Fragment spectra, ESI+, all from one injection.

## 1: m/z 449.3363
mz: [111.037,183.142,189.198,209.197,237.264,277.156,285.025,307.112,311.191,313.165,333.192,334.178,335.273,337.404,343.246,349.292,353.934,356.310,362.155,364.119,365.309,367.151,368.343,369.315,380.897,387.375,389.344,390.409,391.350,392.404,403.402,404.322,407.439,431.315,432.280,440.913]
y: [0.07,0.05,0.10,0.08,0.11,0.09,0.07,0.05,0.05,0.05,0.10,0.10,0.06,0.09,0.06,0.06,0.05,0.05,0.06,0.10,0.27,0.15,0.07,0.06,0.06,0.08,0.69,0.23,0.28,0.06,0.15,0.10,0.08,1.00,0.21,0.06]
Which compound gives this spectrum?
Tentative composition C26H45N2O4+. A better scan would help confirm this. Much of the strong signal is not assigned to this ion. Retention 1632 s.

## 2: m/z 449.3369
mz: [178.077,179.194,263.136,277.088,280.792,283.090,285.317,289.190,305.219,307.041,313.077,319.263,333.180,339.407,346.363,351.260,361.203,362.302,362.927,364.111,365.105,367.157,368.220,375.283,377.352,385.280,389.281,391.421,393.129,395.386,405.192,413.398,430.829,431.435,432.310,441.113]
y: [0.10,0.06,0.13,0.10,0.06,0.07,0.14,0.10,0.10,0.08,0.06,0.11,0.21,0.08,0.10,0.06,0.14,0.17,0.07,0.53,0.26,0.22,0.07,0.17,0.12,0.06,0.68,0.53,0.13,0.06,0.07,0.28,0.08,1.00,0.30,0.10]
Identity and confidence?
Tentative composition C26H45N2O4+. Much of the strong signal is not assigned to this ion. Retention 1575 s.

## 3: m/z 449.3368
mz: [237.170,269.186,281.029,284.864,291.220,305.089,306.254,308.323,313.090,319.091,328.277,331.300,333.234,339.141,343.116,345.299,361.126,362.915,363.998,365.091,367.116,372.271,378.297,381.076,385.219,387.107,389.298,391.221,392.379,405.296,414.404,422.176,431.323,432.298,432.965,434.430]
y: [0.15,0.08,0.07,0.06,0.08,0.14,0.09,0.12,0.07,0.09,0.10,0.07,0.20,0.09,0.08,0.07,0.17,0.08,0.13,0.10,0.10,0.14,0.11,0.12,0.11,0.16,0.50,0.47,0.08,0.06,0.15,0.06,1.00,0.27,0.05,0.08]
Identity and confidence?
Tentative composition C26H45N2O4+. Retention 1642 s.

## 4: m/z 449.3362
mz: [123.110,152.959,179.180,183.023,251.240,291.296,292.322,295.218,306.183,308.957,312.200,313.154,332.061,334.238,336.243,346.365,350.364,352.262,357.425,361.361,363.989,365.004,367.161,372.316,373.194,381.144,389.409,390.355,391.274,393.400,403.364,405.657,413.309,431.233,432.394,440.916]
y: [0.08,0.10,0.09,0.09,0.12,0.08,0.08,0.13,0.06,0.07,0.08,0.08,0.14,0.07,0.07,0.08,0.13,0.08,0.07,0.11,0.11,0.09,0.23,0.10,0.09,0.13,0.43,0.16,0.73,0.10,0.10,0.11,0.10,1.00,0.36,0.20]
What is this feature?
Tentative composition C26H45N2O4+. A better scan would help confirm this. Much of the strong signal is not assigned to this ion. Retention 1654 s.

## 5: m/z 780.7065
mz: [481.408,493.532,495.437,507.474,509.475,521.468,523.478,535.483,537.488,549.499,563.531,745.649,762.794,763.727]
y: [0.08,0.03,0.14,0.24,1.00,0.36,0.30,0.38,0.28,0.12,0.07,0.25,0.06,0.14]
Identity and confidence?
Ion formula C48H94NO6+; adduct and structure open. A better scan would help confirm this. Retention 1621 s.

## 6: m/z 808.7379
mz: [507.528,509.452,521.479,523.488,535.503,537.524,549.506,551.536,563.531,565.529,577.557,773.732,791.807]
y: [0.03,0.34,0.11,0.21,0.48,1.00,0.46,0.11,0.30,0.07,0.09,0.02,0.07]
assignment: [null,"C32H61O4+",null,null,null,"C35H69O3+",null,"C36H71O3+",null,null,"C38H73O3+",null,null]
Best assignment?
Tentative composition C50H98NO6+. Confidence 0.80. Retention 1645 s.

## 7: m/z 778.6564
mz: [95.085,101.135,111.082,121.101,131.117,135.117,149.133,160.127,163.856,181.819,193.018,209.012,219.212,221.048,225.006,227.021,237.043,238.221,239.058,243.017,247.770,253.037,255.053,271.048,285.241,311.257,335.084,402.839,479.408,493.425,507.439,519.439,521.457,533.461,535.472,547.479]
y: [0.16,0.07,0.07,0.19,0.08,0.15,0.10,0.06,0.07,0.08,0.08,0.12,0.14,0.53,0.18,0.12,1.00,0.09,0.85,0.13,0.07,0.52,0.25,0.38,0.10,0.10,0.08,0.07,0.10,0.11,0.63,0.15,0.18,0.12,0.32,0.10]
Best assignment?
By mass alone: 149.133 C11H17+, 135.117 C10H15+, 121.101 C9H13+, 95.085 C7H11+. Formula: undetermined. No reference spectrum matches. Retention 1611 s.

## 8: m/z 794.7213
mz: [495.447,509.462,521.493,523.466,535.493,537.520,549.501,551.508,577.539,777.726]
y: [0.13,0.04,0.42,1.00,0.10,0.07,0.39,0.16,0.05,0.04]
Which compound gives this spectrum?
Ion formula C49H96NO6+; adduct and structure open. Retention 1633 s.

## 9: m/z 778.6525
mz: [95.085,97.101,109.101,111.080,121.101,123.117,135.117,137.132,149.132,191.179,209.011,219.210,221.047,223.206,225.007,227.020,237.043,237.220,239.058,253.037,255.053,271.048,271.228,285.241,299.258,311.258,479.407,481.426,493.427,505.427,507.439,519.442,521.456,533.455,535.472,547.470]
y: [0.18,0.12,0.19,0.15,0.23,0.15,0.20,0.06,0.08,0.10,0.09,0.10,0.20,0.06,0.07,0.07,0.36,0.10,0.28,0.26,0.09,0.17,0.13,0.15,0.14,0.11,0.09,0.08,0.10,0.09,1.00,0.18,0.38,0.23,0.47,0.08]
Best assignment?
By mass alone: 149.132 C11H17+, 137.132 C10H17+, 135.117 C10H15+, 123.117 C9H15+, 121.101 C9H13+, 109.101 C8H13+, 97.101 C7H13+, 95.085 C7H11+. Formula: undetermined. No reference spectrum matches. Retention 1594 s.

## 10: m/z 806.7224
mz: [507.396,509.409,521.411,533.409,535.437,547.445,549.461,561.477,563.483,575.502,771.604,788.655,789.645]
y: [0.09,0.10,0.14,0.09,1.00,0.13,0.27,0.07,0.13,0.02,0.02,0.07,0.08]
assignment: [null,null,"C31H55NO5+•",null,"C33H59O5+",null,null,null,null,null,null,null,null]
Identity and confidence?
Tentative composition C50H96NO6+. Retention 1625 s.

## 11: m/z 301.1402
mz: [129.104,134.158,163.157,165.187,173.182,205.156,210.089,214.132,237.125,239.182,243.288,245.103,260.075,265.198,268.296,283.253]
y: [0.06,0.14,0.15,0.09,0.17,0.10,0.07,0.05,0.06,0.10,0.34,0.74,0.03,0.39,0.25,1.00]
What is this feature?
Ion formula C16H22NaO4+; adduct and structure open. Another ion of the same compound would help confirm this. Much of the strong signal is not assigned to this ion. Retention 1615 s.

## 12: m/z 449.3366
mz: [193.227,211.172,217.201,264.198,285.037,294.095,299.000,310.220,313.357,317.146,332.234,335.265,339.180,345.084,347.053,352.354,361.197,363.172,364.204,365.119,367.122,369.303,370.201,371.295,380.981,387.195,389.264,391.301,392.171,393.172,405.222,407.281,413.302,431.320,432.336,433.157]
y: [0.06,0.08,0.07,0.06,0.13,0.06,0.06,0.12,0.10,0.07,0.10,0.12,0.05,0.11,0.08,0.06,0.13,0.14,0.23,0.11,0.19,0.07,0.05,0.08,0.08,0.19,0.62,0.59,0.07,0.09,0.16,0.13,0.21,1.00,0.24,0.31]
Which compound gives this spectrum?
Tentative composition C26H45N2O4+. Much of the strong signal is not assigned to this ion. Retention 1591 s.

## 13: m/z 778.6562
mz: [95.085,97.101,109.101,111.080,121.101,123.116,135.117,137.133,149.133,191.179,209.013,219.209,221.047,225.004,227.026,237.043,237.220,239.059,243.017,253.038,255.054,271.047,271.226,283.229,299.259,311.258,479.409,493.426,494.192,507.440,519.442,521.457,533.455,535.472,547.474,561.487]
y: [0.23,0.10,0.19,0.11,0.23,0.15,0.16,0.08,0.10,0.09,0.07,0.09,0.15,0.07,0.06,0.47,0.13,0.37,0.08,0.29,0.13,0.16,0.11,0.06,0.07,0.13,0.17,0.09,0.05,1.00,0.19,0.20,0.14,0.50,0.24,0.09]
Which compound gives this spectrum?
By mass alone: 149.133 C11H17+, 137.133 C10H17+, 135.117 C10H15+, 123.116 C9H15+, 121.101 C9H13+, 109.101 C8H13+, 97.101 C7H13+, 95.085 C7H11+. Formula: undetermined. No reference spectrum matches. Retention 1577 s.

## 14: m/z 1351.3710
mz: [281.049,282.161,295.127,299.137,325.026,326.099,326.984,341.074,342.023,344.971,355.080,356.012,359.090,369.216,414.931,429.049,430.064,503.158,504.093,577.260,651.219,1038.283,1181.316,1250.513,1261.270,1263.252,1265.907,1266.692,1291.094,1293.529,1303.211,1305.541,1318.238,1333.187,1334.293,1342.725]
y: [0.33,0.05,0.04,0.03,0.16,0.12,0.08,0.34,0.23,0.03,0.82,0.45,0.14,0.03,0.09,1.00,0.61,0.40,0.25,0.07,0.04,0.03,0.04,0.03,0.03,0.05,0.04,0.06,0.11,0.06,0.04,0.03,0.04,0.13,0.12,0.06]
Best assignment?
Likely siloxane background ion. A better scan would help confirm this. Confidence 0.93. Retention 1587 s.

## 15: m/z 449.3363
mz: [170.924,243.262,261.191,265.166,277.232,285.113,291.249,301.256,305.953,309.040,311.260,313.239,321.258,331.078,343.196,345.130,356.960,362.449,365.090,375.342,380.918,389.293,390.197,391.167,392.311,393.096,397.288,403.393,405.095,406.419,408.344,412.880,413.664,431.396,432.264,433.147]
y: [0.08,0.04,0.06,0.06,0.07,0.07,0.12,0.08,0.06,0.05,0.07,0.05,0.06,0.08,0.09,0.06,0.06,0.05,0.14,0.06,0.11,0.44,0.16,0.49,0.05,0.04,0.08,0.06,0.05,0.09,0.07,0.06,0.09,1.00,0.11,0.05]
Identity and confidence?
Tentative composition C26H45N2O4+. A better scan would help confirm this. Much of the strong signal is not assigned to this ion. Retention 1619 s.

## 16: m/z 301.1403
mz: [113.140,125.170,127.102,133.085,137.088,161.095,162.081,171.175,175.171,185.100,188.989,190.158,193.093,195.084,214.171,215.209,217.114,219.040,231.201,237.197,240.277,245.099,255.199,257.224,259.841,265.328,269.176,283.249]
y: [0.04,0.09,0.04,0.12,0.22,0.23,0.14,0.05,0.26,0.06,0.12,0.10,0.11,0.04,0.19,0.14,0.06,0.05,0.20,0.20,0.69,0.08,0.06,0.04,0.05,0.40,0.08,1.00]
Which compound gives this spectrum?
Tentative composition C16H22NaO4+. A better scan would help confirm this. Much of the strong signal is not assigned to this ion. Retention 1594 s.

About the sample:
Instrument: LTQ Velos ETD
Method: LC-MS/MS lipidomics positive mode
Run type: blank
Title: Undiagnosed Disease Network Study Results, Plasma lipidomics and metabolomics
